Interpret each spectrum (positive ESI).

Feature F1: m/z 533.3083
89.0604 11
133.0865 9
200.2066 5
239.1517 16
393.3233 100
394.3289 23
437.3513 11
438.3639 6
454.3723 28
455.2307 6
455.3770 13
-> Ion formula probably C30H45O8+. The call may need more than this one scan. Some main peaks are unassigned, so the spectrum may be mixed. tR 5.6 min.

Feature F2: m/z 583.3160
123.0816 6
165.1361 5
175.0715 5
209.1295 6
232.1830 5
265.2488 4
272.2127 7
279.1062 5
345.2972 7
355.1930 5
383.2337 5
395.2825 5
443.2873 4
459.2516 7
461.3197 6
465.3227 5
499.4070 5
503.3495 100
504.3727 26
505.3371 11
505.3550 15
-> Ion formula probably C25H52NaO11S+. Another ion of the same compound would help confirm this. Some main peaks are unassigned, so the spectrum may be mixed. tR 5.7 min.

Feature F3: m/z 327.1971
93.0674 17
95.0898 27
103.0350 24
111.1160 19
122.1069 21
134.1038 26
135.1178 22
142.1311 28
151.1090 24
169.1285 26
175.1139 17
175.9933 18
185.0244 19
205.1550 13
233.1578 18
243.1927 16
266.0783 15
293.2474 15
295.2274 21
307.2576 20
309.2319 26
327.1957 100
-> Ion formula probably C18H31O3S+. This scan alone may not settle the call. Some main peaks are unassigned, so the spectrum may be mixed. tR 6.0 min.

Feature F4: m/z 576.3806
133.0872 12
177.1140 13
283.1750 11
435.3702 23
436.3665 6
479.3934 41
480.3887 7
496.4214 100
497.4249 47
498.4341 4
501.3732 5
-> Ion formula probably C26H58NO10S+. tR 6.9 min.

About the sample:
Organism or sample type: Homo sapiens
Instrument: maXis
Preparation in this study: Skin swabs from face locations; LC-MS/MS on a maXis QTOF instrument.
Time: day 1, 24 hours after first use
Material: facial skin swab
Treatment: Colgate facial cleanser
Dataset: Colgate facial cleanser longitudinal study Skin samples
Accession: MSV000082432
